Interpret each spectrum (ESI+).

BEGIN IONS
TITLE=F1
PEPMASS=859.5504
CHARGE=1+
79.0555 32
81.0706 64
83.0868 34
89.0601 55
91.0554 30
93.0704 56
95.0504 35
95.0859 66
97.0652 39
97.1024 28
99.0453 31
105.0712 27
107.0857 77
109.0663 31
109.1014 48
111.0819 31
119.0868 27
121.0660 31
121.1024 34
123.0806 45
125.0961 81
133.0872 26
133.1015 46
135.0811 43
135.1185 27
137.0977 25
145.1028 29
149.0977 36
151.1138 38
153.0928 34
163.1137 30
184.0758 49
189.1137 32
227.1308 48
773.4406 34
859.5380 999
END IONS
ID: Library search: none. Formula: undetermined. Low-mass fragments fit 133.1015 C10H13+, 109.1014 C8H13+, 107.0857 C8H11+, 97.0652 C6H9O+, 95.0859 C7H11+, 93.0704 C7H9+, 89.0601 C4H9O2+. Possible markers: 89.0601 (polyethylene glycol unit). RT 5.4 min.

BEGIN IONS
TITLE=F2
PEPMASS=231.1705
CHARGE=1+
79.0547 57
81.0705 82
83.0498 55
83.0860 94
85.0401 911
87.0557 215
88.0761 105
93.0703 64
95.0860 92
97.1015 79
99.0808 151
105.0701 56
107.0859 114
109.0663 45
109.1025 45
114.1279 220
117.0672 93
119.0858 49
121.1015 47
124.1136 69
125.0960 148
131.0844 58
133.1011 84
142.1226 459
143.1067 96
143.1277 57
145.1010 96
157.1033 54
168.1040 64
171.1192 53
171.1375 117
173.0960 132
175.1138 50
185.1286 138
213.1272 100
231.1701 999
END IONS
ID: Ion C11H23N2O3+, likely [M+H]+ of C11H22N2O3; structure open. Estimated probability 0.90. RT 2.9 min.
Peak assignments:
  79.0547 C6H7+ (C5H16N2O3 lost)
  81.0705 C6H9+ (C5H14N2O3 lost)
  83.0498 C5H7O+ (C6H16N2O2 lost)
  83.0860 C6H11+ (C5H12N2O3 lost)
  85.0401 C3H5N2O+ (C8H18O2 lost)
  87.0557 C3H7N2O+ (C8H16O2 lost)
  88.0761 C4H10NO+ (C7H13NO2 lost)
  93.0703 C7H9+ (C4H14N2O3 lost)
  95.0860 C7H11+ (C4H12N2O3 lost)
  97.1015 C7H13+ (C4H10N2O3 lost)
  99.0808 C6H11O+ (C5H12N2O2 lost)
  105.0701 C8H9+ (C3H14N2O3 lost)
  107.0859 C8H11+ (C3H12N2O3 lost)
  114.1279 C7H16N+ (C4H7NO3 lost)
  119.0858 C9H11+ (C2H12N2O3 lost)
  133.1011 C10H13+ (CH10N2O3 lost)
  142.1226 C8H16NO+ (C3H7NO2 lost)
  143.1067 C8H15O2+ (C3H8N2O lost)
  171.1375 C10H19O2+ (CH4N2O lost)
  185.1286 C9H17N2O2+ (C2H6O lost)
  231.1701 C11H23N2O3+ precursor

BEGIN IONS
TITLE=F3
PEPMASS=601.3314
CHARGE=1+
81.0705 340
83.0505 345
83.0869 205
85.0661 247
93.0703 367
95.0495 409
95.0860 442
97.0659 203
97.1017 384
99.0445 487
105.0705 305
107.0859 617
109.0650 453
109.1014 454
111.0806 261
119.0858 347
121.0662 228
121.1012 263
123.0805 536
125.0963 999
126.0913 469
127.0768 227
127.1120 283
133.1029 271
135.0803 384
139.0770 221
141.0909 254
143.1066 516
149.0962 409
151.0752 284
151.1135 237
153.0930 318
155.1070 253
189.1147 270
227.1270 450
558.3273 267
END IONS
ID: Ion formula probably C32H50NaO9+. This ion alone may not settle the call. Estimated probability 0.61. RT 4.2 min.
Peak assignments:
  81.0705 C6H9+
  93.0703 C7H9+
  95.0495 C6H7O+
  95.0860 C7H11+
  97.1017 C7H13+
  99.0445 C5H7O2+
  105.0705 C8H9+
  107.0859 C8H11+
  109.0650 C7H9O+
  109.1014 C8H13+
  111.0806 C7H11O+
  119.0858 C9H11+
  127.1120 C8H15O+
  141.0909 C8H13O2+
  143.1066 C8H15O2+
  149.0962 C10H13O+
  151.0752 C9H11O2+
  155.1070 C9H15O2+
  227.1270 C12H19O4+

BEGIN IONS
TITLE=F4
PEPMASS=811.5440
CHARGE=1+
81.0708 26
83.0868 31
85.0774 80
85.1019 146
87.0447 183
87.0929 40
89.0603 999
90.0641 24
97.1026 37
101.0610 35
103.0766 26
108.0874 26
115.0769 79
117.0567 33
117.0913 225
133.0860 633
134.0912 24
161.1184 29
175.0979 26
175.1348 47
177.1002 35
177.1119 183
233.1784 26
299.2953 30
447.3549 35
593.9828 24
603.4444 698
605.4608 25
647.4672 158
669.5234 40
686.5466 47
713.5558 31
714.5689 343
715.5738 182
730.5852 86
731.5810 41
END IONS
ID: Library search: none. Formula: undetermined. Low-mass fragments fit 133.0860 C6H13O3+, 117.0913 C6H13O2+, 89.0603 C4H9O2+, 87.0447 C4H7O2+. Possible markers: 133.0860 (polyethylene glycol unit), 89.0603 (polyethylene glycol unit). RT 6.4 min.

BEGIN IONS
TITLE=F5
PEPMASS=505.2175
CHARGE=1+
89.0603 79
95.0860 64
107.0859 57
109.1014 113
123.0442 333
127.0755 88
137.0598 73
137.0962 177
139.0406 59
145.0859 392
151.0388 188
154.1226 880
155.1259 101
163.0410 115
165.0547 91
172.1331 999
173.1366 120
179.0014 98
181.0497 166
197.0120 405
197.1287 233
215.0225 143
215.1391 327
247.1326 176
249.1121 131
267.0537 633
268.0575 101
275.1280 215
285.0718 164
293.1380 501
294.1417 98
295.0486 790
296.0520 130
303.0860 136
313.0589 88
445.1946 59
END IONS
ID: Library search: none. Formula: undetermined. Low-mass fragments fit 172.1331 C9H18NO2+, 154.1226 C9H16NO+, 145.0859 C7H13O3+, 137.0962 C9H13O+, 127.0755 C7H11O2+, 123.0442 C7H7O2+, 109.1014 C8H13+, 107.0859 C8H11+, 95.0860 C7H11+, 89.0603 C4H9O2+. RT 3.0 min.

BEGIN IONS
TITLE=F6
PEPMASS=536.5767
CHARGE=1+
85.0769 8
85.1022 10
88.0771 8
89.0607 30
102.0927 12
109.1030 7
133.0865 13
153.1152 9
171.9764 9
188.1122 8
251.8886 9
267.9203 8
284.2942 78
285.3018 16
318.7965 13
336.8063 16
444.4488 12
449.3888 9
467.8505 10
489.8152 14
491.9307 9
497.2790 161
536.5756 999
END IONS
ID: Ion formula probably C36H74NO+. RT 6.6 min.

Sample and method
Listed for the study as a whole: Homo sapiens, environmental samples
Mass spectrometer: Orbitrap (Q-Exactive)
Study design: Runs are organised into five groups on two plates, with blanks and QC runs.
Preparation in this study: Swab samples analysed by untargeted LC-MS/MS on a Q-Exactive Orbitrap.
Material: swab
Repository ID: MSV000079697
